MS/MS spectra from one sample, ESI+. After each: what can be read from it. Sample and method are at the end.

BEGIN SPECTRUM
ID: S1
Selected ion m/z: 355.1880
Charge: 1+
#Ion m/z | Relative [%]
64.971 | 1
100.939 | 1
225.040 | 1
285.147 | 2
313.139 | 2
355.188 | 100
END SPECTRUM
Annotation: The ion is C20H28NaO4+. Possibly formed in the source. RT 704 s. CE 32.

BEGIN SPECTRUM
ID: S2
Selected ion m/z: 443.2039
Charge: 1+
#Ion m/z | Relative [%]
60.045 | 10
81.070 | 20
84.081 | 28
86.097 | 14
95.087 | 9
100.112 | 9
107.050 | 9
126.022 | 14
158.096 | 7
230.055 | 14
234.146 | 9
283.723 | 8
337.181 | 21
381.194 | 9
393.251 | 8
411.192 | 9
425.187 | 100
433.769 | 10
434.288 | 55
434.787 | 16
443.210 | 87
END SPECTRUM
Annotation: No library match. Formula: undetermined. Fragments with one fitting formula: 158.096 C11H12N+, 100.112 C6H14N+, 86.097 C5H12N+, 84.081 C5H10N+, 81.070 C6H9+, 60.045 C2H6NO+. Commonly read as 84.081 (lysine or pipecolate immonium), though other structures fit. RT 705 s. CE 32.

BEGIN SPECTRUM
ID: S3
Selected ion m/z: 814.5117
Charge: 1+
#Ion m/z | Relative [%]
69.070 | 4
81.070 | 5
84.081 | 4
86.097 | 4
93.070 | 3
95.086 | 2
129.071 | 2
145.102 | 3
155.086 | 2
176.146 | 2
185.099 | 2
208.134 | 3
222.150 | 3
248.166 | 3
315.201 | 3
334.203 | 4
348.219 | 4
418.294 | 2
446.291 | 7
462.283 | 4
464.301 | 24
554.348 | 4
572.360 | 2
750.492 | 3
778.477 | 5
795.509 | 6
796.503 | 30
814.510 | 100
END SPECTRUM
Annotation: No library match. Formula: undetermined. Mass differences fit H2O to 796.503. Fragments with one fitting formula: 155.086 C12H11+, 95.086 C7H11+, 93.070 C7H9+, 86.097 C5H12N+, 84.081 C5H10N+, 81.070 C6H9+, 69.070 C5H9+. RT 703 s. CE 32.

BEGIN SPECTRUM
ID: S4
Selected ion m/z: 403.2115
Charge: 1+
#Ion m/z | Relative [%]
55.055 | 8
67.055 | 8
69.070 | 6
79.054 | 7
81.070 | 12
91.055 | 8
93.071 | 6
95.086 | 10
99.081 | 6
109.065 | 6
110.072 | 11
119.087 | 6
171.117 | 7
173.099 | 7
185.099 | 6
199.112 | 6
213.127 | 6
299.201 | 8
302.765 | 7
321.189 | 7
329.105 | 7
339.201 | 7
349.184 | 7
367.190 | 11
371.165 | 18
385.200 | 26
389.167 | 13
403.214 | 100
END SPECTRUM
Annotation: Tentative composition C23H31O6+. RT 703 s. CE 32.
Ranked candidates for C23H30O6 [M+H]+: CC12CCC3C4(CCC5(O)CC(O)CCC35C(=O)O4)C1CCC2C1=CC(=O)OC1 0.10; none of these 0.90
Assigned peaks: 55.055 C4H7+; 67.055 C5H7+; 69.070 C5H9+; 79.054 C6H7+; 81.070 C6H9+; 91.055 C7H7+; 95.086 C7H11+; 99.081 C6H11O+; 109.065 C7H9O+; 119.087 C9H11+; 171.117 C13H15+; 199.112 C14H15O+; 213.127 C15H17O+; 299.201 C20H27O2+; 367.190 C23H27O4+ (loss of 2 H2O); 385.200 C23H29O5+ (loss of H2O); 403.214 precursor

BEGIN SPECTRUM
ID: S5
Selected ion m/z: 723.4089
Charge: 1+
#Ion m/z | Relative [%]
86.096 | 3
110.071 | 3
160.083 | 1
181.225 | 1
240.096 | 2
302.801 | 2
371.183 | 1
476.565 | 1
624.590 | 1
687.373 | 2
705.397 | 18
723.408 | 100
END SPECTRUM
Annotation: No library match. Formula: undetermined. Mass differences fit H2O to 705.397. Fragments with one fitting formula: 110.071 C5H8N3+, 86.096 C5H12N+. Commonly read as 110.071 (histidine immonium), 86.096 (leucine or isoleucine immonium), though other structures fit. RT 705 s. CE 32.

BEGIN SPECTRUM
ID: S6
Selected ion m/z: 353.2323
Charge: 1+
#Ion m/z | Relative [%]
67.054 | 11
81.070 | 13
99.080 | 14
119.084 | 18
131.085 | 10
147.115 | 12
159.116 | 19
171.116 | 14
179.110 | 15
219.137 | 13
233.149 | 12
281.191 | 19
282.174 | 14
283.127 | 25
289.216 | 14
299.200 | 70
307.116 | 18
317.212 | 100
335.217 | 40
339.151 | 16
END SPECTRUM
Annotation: The ion is C20H33O5+. A better scan would help confirm this. RT 703 s. CE 32.

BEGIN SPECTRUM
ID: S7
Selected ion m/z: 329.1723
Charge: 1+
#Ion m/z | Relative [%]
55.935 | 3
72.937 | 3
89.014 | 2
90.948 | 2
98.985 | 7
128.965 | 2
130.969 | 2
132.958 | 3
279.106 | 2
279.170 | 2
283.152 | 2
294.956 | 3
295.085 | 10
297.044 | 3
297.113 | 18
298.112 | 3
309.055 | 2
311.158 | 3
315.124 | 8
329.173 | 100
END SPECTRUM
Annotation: Tentative composition C18H26NaO4+. A better scan would help confirm this. RT 704 s. CE 32.

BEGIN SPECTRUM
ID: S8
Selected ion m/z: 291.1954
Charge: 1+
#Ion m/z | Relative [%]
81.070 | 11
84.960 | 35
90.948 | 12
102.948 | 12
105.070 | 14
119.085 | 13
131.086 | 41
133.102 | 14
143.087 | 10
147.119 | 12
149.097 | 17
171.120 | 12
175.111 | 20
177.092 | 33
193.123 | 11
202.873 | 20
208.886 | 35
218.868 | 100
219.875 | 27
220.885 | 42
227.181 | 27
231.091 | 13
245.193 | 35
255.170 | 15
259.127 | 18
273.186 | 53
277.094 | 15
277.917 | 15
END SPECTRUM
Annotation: The ion is C18H27O3+. A better scan would help confirm this. RT 703 s. CE 32.

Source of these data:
Sample origin: Homo sapiens
MS platform: Thermo Q Exactive HF-X Orbitrap
Material: seminal plasma
Birth outcome: Not-live birth
Clinical group: low semen quality
Run details: chromatography: Reversed phase; Acquity UPLC HSS T3 C18 (100 x 2.1mm, 1.8um); seminal quality: LSQ
Data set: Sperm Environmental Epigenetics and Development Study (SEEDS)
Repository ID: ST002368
